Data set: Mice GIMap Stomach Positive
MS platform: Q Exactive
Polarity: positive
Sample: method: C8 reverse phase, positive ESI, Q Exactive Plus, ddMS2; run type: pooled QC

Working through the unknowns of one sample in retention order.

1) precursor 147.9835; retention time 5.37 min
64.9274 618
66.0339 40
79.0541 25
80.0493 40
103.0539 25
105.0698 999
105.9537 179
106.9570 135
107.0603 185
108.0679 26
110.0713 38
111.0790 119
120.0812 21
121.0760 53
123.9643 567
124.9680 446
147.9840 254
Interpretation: Reads as inorganic or metal-containing ion. (p = 0.80)

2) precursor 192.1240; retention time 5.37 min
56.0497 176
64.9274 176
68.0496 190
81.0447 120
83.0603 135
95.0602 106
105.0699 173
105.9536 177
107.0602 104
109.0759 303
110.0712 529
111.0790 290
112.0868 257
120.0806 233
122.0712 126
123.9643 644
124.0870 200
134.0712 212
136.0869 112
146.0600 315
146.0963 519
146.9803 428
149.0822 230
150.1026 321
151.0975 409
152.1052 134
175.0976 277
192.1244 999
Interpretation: Ion formula probably C9H14N5+. (p = 0.57).
Assigned peaks: m/z 192.1244 C9H14N5+ (precursor) | m/z 175.0976 C9H11N4+ | m/z 152.1052 C7H12N4+• | m/z 151.0975 C7H11N4+ | m/z 150.1026 C8H12N3+ | m/z 149.0822 C7H9N4+ | m/z 136.0869 C7H10N3+ | m/z 134.0712 C7H8N3+ | m/z 124.0870 C6H10N3+ | m/z 122.0712 C6H8N3+ | m/z 112.0868 C5H10N3+ | m/z 110.0712 C5H8N3+ | m/z 109.0759 C6H9N2+ | m/z 107.0602 C6H7N2+ | m/z 95.0602 C5H7N2+ | m/z 83.0603 C4H7N2+ | m/z 81.0447 C4H5N2+ | m/z 68.0496 C4H6N+ | m/z 56.0497 C3H6N+

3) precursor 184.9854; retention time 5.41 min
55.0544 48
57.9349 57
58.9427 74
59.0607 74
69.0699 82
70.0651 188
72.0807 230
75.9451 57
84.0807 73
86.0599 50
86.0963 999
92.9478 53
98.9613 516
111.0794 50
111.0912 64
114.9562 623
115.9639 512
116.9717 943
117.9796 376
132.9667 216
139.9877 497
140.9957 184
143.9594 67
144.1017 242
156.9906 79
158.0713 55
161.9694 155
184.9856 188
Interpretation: Reads as inorganic or metal-containing ion. (p = 0.80)

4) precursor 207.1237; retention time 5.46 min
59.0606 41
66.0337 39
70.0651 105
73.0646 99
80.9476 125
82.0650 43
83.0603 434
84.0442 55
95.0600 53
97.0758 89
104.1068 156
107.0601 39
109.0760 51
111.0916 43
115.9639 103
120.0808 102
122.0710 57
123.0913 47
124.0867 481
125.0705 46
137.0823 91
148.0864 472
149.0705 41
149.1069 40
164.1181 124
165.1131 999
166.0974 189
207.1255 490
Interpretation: Likely formula C10H14N4O ([M+H]+, ion C10H15N4O+). (p = 0.75).
Assigned peaks: m/z 207.1255 C10H15N4O+ (precursor) | m/z 166.0974 C8H12N3O+ | m/z 165.1131 C8H13N4+ | m/z 164.1181 C9H14N3+ | m/z 149.1069 C9H13N2+ | m/z 149.0705 C8H9N2O+ | m/z 148.0864 C8H10N3+ | m/z 137.0823 C6H9N4+ | m/z 125.0705 C6H9N2O+ | m/z 124.0867 C6H10N3+ | m/z 123.0913 C7H11N2+ | m/z 122.0710 C6H8N3+ | m/z 120.0808 C8H10N+ | m/z 111.0916 C6H11N2+ | m/z 109.0760 C6H9N2+ | m/z 97.0758 C5H9N2+ | m/z 95.0600 C5H7N2+ | m/z 84.0442 C4H6NO+ | m/z 83.0603 C4H7N2+ | m/z 82.0650 C5H8N+ | m/z 73.0646 C4H9O+ | m/z 70.0651 C4H8N+ | m/z 59.0606 C2H7N2+

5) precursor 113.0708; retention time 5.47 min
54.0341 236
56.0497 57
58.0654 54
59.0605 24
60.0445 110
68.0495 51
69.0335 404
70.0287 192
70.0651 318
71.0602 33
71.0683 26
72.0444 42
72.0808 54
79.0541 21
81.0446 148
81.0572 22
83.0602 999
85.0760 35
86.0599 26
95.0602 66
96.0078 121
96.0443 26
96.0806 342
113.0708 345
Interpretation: Likely formula C5H8N2O ([M+H]+, ion C5H9N2O+). (p = 0.73).
Assigned peaks: m/z 113.0708 C5H9N2O+ (precursor) | m/z 95.0602 C5H7N2+ | m/z 83.0602 C4H7N2+ | m/z 81.0446 C4H5N2+ | m/z 72.0444 C3H6NO+ | m/z 70.0651 C4H8N+ | m/z 70.0287 C3H4NO+ | m/z 69.0335 C4H5O+ | m/z 68.0495 C4H6N+ | m/z 60.0445 C2H6NO+ | m/z 58.0654 C3H8N+ | m/z 56.0497 C3H6N+ | m/z 54.0341 C3H4N+
Possible structures for C5H8N2O [M+H]+ (probability): 2H-pyrimidin-1-ylmethanol, OCN1C=CC=NC1, p=13% | something else, p=87%

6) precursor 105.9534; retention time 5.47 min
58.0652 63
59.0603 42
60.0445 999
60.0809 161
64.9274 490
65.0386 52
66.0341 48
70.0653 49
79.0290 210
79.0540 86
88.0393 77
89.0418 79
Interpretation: Unknown.

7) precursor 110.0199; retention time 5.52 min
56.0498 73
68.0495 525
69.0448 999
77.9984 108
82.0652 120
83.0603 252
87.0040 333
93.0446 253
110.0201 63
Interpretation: Unassigned.

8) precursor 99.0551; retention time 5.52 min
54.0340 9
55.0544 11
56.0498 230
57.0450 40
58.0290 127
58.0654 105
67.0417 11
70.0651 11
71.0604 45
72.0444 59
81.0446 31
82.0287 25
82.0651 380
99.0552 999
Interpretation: Ion formula C4H7N2O+; adduct and structure open. (p = 1.00).
Assigned peaks: m/z 99.0552 C4H7N2O+ (precursor) | m/z 82.0287 C4H4NO+ | m/z 81.0446 C4H5N2+ | m/z 72.0444 C3H6NO+ | m/z 71.0604 C3H7N2+ | m/z 58.0290 C2H4NO+ | m/z 57.0450 C2H5N2+ | m/z 56.0498 C3H6N+

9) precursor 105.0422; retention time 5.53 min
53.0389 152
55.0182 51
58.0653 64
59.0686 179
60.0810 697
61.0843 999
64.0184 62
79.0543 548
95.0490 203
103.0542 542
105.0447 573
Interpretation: Ion formula C4H6N2Na+; adduct and structure open. Another ion of the same compound would help confirm this.

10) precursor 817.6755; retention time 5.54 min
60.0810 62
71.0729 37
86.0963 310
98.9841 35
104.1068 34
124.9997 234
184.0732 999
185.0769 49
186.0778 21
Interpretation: By mass alone: 86.0963 C5H12N+, 60.0810 C3H10N+.

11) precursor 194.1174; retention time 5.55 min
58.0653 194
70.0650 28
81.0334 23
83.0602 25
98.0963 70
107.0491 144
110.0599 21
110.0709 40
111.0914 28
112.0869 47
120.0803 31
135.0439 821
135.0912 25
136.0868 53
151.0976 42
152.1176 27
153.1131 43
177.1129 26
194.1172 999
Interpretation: Tentatively (4-carboxyphenyl)methyl-trimethylazanium, C[N+](C)(C)Cc1ccc(C(=O)O)cc1 or a related isomer (C11H16NO2, [M]+). (p = 0.51).
Assigned peaks: m/z 194.1172 C11H16NO2+ (precursor) | m/z 135.0439 C8H7O2+ | m/z 107.0491 C7H7O+ | m/z 98.0963 C6H12N+ | m/z 58.0653 C3H8N+
Possible structures for C11H16NO2 [M]+ (probability): (4-carboxyphenyl)methyl-trimethylazanium, C[N+](C)(C)Cc1ccc(C(=O)O)cc1, p=33% | (3-carboxyphenyl)methyl-trimethylazanium, C[N+](C)(C)Cc1cccc(C(=O)O)c1, p=6% | something else, p=61%

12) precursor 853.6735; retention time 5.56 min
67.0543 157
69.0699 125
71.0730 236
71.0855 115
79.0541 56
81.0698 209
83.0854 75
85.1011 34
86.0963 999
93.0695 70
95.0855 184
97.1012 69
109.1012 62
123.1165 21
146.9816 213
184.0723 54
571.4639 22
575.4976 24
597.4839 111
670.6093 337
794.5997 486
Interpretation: Ion formula probably C47H95N2NaO7P+. The call may need more than this one scan. (p = 0.64).
Assigned peaks: m/z 794.5997 C44H86NNaO7P+ | m/z 670.6093 C42H81NNaO3+ | m/z 146.9816 C2H5NaO4P+ | m/z 109.1012 C8H13+ | m/z 97.1012 C7H13+ | m/z 95.0855 C7H11+ | m/z 93.0695 C7H9+ | m/z 86.0963 C5H12N+ | m/z 83.0854 C6H11+ | m/z 81.0698 C6H9+ | m/z 79.0541 C6H7+ | m/z 71.0855 C5H11+ | m/z 69.0699 C5H9+ | m/z 67.0543 C5H7+

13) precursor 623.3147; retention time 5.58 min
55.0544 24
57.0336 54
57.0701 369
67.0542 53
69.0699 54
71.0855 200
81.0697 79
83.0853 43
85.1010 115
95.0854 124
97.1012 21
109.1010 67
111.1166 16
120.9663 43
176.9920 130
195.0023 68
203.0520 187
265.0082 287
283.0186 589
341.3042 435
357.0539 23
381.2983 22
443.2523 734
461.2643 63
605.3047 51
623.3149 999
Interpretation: Probably LPI 18:0, C27H53O12P, as [M+Na]+. (p = 0.90).
Assigned peaks: m/z 623.3149 C27H53NaO12P+ (precursor) | m/z 605.3047 C27H51NaO11P+ | m/z 461.2643 C21H43NaO7P+ | m/z 443.2523 C21H41NaO6P+ | m/z 341.3042 C21H41O3+ | m/z 283.0186 C6H13NaO9P+ | m/z 265.0082 C6H11NaO8P+ | m/z 203.0520 C6H12NaO6+ | m/z 195.0023 C3H9NaO6P+ | m/z 176.9920 C3H7NaO5P+ | m/z 109.1010 C8H13+ | m/z 95.0854 C7H11+ | m/z 85.1010 C6H13+ | m/z 83.0853 C6H11+ | m/z 81.0697 C6H9+ | m/z 71.0855 C5H11+ | m/z 69.0699 C5H9+ | m/z 67.0542 C5H7+ | m/z 57.0701 C4H9+ | m/z 57.0336 C3H5O+

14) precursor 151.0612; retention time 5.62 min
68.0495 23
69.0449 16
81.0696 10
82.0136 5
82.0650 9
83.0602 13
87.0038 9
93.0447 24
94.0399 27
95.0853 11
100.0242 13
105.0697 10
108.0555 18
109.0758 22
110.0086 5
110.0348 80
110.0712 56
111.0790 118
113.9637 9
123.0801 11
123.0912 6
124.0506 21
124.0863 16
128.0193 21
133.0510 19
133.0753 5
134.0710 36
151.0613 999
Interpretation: Ion formula C6H7N4O+; adduct and structure open.

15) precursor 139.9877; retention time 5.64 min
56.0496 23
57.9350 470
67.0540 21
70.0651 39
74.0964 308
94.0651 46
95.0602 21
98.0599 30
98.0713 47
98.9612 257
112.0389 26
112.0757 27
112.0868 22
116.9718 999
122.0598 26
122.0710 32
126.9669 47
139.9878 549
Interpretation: Reads as inorganic or metal-containing ion. A better scan would help confirm this. (p = 0.78)

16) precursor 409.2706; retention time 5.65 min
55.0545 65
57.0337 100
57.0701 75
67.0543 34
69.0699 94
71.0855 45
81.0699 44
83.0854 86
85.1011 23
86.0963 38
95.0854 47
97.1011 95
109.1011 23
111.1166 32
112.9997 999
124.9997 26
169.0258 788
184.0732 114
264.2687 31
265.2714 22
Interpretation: Likely formula C20H41O6P ([M+H]+, ion C20H42O6P+). (p = 0.90).
Assigned peaks: m/z 169.0258 C4H10O5P+ | m/z 112.9997 CH6O4P+ | m/z 97.1011 C7H13+ | m/z 95.0854 C7H11+ | m/z 83.0854 C6H11+ | m/z 81.0699 C6H9+ | m/z 71.0855 C5H11+ | m/z 69.0699 C5H9+ | m/z 57.0701 C4H9+ | m/z 57.0337 C3H5O+ | m/z 55.0545 C4H7+
Possible structures for C20H41O6P [M+H]+ (probability): CCCCCCCCCCCCCCCC1OCC(COP(=O)(O)OC)O1 (in silico), p=19% | something else, p=81%

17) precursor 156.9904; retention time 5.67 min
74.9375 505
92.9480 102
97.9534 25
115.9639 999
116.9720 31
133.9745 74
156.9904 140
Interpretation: Reads as inorganic or metal-containing ion. (p = 0.80)

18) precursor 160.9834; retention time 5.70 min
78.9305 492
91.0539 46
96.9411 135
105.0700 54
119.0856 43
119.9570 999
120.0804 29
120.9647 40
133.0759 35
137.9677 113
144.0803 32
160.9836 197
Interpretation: Reads as inorganic or metal-containing ion. (p = 0.80)

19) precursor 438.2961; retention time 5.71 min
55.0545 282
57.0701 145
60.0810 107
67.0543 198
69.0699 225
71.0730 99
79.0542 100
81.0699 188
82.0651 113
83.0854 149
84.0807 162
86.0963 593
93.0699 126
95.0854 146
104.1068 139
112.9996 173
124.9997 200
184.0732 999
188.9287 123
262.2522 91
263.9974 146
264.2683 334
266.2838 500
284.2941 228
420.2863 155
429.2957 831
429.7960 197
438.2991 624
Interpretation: Tentatively the lipid LPE O-16:1 (C21H44NO6P, [M+H]+). A better scan would help confirm this. (p = 0.66).
Assigned peaks: m/z 438.2991 C21H45NO6P+ (precursor) | m/z 420.2863 C21H43NO5P+ | m/z 284.2941 C18H38NO+ | m/z 266.2838 C18H36N+ | m/z 264.2683 C18H34N+ | m/z 262.2522 C18H32N+ | m/z 184.0732 C5H15NO4P+ | m/z 124.9997 C2H6O4P+ | m/z 112.9996 CH6O4P+ | m/z 104.1068 C5H14NO+ | m/z 95.0854 C7H11+ | m/z 93.0699 C7H9+ | m/z 86.0963 C5H12N+ | m/z 84.0807 C5H10N+ | m/z 83.0854 C6H11+ | m/z 82.0651 C5H8N+ | m/z 81.0699 C6H9+ | m/z 79.0542 C6H7+ | m/z 69.0699 C5H9+ | m/z 67.0543 C5H7+ | m/z 60.0810 C3H10N+ | m/z 57.0701 C4H9+ | m/z 55.0545 C4H7+
